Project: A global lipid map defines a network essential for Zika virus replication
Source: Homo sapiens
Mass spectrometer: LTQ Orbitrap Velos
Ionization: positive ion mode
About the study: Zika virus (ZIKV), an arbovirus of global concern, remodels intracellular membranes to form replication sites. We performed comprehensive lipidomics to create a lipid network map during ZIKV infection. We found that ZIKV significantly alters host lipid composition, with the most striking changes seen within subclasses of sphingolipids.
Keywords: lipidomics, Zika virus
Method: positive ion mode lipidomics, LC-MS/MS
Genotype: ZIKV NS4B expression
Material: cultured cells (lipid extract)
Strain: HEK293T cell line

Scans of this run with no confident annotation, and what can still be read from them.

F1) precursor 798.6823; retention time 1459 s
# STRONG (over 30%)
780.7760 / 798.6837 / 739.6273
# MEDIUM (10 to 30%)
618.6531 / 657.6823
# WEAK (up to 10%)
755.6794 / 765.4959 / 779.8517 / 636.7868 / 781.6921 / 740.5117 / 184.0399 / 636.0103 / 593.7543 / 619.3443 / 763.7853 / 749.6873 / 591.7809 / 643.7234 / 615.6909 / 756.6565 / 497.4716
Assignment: Ion formula probably C47H92NO8+. This scan alone may not settle the call.

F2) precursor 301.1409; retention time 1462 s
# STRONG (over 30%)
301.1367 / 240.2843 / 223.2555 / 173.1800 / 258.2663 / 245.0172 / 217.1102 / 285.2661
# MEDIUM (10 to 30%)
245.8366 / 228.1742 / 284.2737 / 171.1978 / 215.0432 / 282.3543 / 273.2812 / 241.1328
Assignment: Composition C16H22NaO4+; not identified further. Another ion of the same compound would help confirm this.

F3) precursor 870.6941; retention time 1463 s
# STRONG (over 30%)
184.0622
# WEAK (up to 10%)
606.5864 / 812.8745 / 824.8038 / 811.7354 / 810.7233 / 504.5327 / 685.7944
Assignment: Ion formula probably C50H97NO8P+.

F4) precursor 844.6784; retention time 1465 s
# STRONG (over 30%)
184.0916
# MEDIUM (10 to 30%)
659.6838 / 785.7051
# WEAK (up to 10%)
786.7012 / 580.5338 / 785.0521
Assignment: Ion formula probably C48H95NO8P+. Much of the strong signal is not assigned to this ion.

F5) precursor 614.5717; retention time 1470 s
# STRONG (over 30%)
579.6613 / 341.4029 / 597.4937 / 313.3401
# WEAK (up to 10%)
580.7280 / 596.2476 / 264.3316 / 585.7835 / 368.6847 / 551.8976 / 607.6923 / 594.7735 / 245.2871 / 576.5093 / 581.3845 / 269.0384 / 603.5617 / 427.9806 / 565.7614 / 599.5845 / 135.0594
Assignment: Ion formula probably C37H76NO5+. This scan alone may not settle the call.

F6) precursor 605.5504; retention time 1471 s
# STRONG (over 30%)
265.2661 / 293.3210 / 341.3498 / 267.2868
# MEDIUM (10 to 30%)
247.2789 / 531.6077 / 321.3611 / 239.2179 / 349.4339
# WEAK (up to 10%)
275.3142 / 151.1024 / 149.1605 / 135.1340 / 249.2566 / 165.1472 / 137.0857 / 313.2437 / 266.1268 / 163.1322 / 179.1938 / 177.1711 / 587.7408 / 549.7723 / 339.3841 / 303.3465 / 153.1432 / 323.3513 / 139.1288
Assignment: Ion formula probably C39H73O4+. This scan alone may not settle the call.

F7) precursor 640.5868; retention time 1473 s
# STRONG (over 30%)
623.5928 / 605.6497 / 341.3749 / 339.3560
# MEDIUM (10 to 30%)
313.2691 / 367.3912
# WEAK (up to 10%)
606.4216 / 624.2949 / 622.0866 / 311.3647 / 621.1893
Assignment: Ion formula probably C39H78NO5+. Much of the strong signal is not assigned to this ion.

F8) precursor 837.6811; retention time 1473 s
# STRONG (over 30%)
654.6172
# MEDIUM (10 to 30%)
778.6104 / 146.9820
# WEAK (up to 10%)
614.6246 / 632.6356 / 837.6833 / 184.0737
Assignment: Likely the lipid SM 42:1;O2 (C47H95N2O6P, [M+Na]+).
Peaks:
  m/z 837.6833 C47H95N2NaO6P+ precursor
  m/z 778.6104 C44H86NNaO6P+ (C3H9N lost)
  m/z 146.9820 C2H5NaO4P+

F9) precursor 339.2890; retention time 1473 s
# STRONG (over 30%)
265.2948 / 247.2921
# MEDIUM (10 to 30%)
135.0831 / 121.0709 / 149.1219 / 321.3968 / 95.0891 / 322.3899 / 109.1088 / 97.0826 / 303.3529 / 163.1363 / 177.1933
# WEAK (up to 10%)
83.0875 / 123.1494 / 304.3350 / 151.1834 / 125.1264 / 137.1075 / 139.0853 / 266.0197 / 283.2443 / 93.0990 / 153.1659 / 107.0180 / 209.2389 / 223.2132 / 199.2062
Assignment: Composition C21H39O3+; not identified further. This scan alone may not settle the call. Much of the strong signal is not assigned to this ion.

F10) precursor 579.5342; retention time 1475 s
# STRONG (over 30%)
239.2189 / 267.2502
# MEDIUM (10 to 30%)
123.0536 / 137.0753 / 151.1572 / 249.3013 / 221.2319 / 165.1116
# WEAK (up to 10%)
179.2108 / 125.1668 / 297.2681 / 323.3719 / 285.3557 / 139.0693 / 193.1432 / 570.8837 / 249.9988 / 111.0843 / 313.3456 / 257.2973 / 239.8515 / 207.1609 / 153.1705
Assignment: Composition C37H71O4+; not identified further. This scan alone may not settle the call.

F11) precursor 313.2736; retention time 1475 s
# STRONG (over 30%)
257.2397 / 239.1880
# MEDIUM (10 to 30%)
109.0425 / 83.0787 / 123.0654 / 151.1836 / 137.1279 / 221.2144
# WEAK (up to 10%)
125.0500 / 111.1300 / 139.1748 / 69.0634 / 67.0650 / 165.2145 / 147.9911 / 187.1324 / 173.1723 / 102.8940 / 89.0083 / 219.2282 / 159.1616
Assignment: Composition C19H37O3+; not identified further. This scan alone may not settle the call. Much of the strong signal is not assigned to this ion.

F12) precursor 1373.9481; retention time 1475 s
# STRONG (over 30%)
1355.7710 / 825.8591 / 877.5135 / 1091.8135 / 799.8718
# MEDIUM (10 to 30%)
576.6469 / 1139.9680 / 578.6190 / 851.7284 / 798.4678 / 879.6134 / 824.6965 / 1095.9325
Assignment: Ion formula probably C75H139O17P2+. Another ion of the same compound would help confirm this.

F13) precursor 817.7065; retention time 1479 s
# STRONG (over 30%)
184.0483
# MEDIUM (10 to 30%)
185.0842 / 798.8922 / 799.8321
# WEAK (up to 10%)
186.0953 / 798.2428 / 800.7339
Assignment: Ion formula probably C47H96N2O6P+. The selected precursor is its M+2 isotope peak.

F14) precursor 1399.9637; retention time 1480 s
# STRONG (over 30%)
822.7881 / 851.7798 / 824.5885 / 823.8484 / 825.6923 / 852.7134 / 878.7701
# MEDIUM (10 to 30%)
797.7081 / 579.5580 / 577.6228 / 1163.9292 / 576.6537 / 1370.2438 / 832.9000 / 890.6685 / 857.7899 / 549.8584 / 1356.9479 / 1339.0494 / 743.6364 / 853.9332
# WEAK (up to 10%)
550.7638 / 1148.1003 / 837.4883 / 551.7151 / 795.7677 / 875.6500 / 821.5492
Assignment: Ion formula probably C77H141O17P2+. Another ion of the same compound would help confirm this. Much of the strong signal is not assigned to this ion.

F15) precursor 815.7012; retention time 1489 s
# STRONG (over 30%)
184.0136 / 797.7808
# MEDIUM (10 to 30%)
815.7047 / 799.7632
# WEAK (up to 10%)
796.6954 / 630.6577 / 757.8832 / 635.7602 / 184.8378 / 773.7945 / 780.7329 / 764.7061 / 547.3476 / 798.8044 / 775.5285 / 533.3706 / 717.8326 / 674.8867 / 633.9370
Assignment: Composition C47H96N2O6P+; not identified further. This scan alone may not settle the call.

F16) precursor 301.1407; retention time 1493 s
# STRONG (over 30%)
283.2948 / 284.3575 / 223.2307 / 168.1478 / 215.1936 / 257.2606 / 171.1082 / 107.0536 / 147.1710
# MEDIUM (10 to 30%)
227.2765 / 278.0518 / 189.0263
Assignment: Composition C16H22NaO4+; not identified further. Another ion of the same compound would help confirm this.

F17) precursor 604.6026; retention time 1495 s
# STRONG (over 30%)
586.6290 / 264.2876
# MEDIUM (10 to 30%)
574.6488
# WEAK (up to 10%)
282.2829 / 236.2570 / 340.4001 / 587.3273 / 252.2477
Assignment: Composition C40H78NO2+; not identified further. This scan alone may not settle the call. Much of the strong signal is not assigned to this ion.

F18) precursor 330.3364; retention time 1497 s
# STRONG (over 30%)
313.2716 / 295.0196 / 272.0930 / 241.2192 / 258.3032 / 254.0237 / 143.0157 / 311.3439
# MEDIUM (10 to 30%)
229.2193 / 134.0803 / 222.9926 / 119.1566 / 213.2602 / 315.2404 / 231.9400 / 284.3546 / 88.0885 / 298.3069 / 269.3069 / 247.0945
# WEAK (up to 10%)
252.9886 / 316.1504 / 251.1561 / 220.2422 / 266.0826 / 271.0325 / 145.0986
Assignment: Ion formula probably C20H44NO2+. Much of the strong signal is not assigned to this ion.

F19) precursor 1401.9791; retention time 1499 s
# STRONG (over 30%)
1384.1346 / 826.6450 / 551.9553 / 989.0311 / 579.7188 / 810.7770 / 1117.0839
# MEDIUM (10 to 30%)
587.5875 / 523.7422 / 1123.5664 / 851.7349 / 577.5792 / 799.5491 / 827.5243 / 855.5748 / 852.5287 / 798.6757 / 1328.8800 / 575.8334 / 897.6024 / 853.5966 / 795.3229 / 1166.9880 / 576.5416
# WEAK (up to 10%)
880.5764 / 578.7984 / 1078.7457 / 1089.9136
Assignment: Ion formula probably C77H143O17P2+. Another ion of the same compound would help confirm this.
